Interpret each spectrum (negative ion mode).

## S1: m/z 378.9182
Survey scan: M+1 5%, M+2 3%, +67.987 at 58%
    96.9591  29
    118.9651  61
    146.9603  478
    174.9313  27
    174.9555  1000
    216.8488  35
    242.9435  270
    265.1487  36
Reads as inorganic or metal-containing ion. tR 479 s. Energy setting: 40.

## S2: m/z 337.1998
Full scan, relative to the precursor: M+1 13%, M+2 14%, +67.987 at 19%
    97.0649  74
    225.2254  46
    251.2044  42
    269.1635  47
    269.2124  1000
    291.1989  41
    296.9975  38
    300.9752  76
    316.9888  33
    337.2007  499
Best ion formula, uncertain: C17H30NaO5-. This ion alone may not settle the call. tR 479 s. Energy setting: 40.

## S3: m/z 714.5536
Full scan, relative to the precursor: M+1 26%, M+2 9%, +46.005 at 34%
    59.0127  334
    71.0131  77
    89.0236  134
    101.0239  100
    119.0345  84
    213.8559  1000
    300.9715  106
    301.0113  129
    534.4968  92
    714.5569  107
Best ion formula, uncertain: C40H76NO9-. Some main peaks are unassigned, so the spectrum may be mixed. tR 479 s. Energy setting: 40.

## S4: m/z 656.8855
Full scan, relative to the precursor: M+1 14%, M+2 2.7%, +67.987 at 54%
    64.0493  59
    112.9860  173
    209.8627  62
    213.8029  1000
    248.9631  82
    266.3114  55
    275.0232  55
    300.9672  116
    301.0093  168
Reads as inorganic or metal-containing ion. tR 480 s. Energy setting: 40.

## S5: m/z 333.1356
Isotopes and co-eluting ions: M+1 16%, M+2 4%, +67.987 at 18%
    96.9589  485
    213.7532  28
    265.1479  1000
The ion is C13H26NaO6S-. This ion alone may not settle the call. tR 481 s. Energy setting: 40.

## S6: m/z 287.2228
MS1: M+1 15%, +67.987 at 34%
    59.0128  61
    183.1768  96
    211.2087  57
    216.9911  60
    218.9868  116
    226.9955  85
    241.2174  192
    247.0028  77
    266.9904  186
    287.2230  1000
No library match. No confident formula. tR 482 s. Energy setting: 40.

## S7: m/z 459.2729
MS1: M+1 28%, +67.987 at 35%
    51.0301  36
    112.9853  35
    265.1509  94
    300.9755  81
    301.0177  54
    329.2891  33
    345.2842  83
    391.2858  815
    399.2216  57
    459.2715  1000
Best ion formula, uncertain: C25H40NaO6-. This ion alone may not settle the call. tR 482 s. Energy setting: 40.

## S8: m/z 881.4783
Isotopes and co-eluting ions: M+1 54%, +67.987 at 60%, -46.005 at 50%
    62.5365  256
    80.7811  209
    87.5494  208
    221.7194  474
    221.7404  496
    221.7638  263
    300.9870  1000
Best ion formula, uncertain: C44H73F3O12P-. This ion alone may not settle the call. Some main peaks are unassigned, so the spectrum may be mixed. tR 483 s. Energy setting: 40.

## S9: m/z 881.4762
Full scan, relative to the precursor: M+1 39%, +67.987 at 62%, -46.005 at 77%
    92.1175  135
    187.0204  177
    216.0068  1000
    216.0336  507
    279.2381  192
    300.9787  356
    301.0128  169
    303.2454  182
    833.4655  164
Best ion formula, uncertain: C44H73F3O12P-. This ion alone may not settle the call. tR 483 s. Energy setting: 40.

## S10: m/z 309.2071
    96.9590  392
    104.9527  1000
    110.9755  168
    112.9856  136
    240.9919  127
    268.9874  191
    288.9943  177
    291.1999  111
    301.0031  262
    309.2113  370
Best ion formula, uncertain: C18H29O4-. This spectrum alone may not be enough to confirm it. Some main peaks are unassigned, so the spectrum may be mixed. The spectrum may be mixed. tR 483 s. Energy setting: 40.

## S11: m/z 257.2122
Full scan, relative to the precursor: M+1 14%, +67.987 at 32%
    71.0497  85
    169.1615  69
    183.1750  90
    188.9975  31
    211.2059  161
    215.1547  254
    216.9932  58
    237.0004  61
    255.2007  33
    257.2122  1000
The ion is C15H29O3-. tR 484 s. Energy setting: 40.

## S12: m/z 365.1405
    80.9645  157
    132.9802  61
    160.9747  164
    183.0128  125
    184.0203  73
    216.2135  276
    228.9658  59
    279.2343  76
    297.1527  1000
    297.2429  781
The ion is C17H26NaO5S-. This ion alone may not settle the call. The spectrum may be mixed. tR 484 s. Energy setting: 40.

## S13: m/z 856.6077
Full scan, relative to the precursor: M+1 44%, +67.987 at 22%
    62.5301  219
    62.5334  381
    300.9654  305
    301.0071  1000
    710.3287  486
Best ion formula, uncertain: C47H87NO10P-. tR 484 s. Energy setting: 40.

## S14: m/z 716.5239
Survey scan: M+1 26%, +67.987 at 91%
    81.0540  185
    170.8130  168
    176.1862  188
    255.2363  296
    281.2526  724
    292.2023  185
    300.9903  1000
Best ion formula, uncertain: C39H75NO8P-. Some main peaks are unassigned, so the spectrum may be mixed. tR 485 s. Energy setting: 40.

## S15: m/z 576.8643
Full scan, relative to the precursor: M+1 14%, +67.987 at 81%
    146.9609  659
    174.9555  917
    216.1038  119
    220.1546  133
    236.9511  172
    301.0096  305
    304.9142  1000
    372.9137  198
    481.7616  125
Reads as inorganic or metal-containing ion. tR 485 s. Energy setting: 40.

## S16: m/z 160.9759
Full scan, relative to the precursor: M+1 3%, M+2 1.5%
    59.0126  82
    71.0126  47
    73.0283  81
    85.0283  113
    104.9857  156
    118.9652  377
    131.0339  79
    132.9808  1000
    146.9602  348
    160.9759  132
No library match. No confident formula. Precursor loses CO to 132.9808, C2H2O to 118.9652. tR 485 s. Energy setting: 40.

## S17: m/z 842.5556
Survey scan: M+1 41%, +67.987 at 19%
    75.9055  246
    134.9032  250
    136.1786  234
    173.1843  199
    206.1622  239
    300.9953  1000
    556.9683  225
Best ion formula, uncertain: C45H81NO11P-. Some main peaks are unassigned, so the spectrum may be mixed. tR 485 s. Energy setting: 40.

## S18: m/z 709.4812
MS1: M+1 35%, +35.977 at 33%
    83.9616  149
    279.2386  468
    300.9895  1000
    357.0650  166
Best ion formula, uncertain: C40H70O8P-. This ion alone may not settle the call. tR 485 s. Energy setting: 40.

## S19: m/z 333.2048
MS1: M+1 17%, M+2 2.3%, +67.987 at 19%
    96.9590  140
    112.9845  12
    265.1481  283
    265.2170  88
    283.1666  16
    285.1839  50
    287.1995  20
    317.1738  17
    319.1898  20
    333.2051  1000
Best ion formula, uncertain: C20H29O4-. tR 486 s. Energy setting: 40.

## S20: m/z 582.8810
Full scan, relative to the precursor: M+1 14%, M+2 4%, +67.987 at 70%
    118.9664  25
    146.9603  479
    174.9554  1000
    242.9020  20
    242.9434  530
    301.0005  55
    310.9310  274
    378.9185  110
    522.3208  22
Reads as inorganic or metal-containing ion. tR 486 s. Energy setting: 40.

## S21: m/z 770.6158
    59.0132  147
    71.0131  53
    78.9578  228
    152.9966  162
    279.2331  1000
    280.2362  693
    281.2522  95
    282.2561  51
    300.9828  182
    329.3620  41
Best ion formula, uncertain: C44H84NO9-. Some main peaks are unassigned, so the spectrum may be mixed. The spectrum may be mixed. tR 486 s. Energy setting: 40.

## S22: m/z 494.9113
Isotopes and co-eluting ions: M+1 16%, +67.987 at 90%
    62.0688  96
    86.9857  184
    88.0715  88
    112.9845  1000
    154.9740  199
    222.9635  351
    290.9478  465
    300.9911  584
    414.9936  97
Reads as inorganic or metal-containing ion. tR 486 s. Energy setting: 40.

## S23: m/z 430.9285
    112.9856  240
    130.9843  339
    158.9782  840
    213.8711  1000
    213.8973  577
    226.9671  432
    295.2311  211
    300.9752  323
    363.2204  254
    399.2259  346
Reads as inorganic or metal-containing ion. The spectrum may be mixed. tR 486 s. Energy setting: 40.

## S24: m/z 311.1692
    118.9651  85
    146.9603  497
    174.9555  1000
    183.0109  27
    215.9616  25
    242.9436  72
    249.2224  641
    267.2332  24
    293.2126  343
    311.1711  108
Best ion formula, uncertain: C17H27O3S-. Some main peaks are unassigned, so the spectrum may be mixed. The spectrum may be mixed. tR 486 s. Energy setting: 40.

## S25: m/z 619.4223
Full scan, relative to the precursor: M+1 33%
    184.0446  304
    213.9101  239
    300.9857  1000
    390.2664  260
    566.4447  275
Best ion formula, uncertain: C36H59O8-. A better scan would help confirm this. Some main peaks are unassigned, so the spectrum may be mixed. tR 487 s. Energy setting: 40.

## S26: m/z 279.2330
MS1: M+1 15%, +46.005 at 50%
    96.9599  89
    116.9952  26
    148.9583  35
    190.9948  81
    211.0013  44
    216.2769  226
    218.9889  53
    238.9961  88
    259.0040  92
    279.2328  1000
The ion is C18H31O2-. May be an in-source fragment. tR 487 s. Energy setting: 40.

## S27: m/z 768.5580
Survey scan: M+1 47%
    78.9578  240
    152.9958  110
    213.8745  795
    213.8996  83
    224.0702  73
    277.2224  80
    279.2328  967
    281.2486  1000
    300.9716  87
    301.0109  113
The ion is C43H79NO8P-. A better scan would help confirm this. tR 488 s. Energy setting: 40.

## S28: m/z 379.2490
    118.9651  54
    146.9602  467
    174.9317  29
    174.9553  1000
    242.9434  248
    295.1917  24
Best ion formula, uncertain: C22H35O5-. Some main peaks are unassigned, so the spectrum may be mixed. The spectrum may be mixed. tR 488 s. Energy setting: 40.

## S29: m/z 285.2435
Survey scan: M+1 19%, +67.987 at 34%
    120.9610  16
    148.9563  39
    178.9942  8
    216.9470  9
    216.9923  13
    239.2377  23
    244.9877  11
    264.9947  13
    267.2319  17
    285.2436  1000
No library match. No confident formula. Precursor loses H2O to 267.2319, CH2O2 to 239.2377. tR 489 s. Energy setting: 40.

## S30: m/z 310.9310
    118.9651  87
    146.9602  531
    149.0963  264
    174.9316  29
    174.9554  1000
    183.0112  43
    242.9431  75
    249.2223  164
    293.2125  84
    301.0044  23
Reads as inorganic or metal-containing ion. The spectrum may be mixed. tR 489 s. Energy setting: 40.

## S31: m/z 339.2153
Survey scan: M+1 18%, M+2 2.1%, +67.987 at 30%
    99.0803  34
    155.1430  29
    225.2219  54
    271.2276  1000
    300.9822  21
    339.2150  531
The ion is C17H32NaO5-. This ion alone may not settle the call. tR 490 s. Energy setting: 40.

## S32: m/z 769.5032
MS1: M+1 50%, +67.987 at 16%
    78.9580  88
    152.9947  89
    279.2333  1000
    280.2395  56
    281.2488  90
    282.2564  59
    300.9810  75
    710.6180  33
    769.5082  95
The ion is C42H74O10P-. A better scan would help confirm this. tR 491 s. Energy setting: 40.

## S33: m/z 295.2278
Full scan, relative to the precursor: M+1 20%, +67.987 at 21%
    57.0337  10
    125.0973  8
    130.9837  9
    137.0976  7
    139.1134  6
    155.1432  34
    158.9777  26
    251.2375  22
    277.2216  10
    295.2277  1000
The ion is C18H31O3-. tR 491 s. Energy setting: 40.

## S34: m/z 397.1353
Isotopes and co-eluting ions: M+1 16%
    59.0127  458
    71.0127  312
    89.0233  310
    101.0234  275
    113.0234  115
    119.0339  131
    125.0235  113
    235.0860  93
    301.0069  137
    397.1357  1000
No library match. No confident formula. tR 491 s. Energy setting: 40.

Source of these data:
Organism or sample type: Triticum aestivum
Mass spectrometer: Thermo Q Exactive HF-X Orbitrap
Study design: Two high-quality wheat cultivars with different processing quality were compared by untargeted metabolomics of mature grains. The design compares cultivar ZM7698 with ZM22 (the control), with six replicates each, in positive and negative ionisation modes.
Method: negative polarity, C18
Material: grain
Strain: Zhoumai 22
Extract: 80% methanol
Run details: cultivar: ZM22
Title: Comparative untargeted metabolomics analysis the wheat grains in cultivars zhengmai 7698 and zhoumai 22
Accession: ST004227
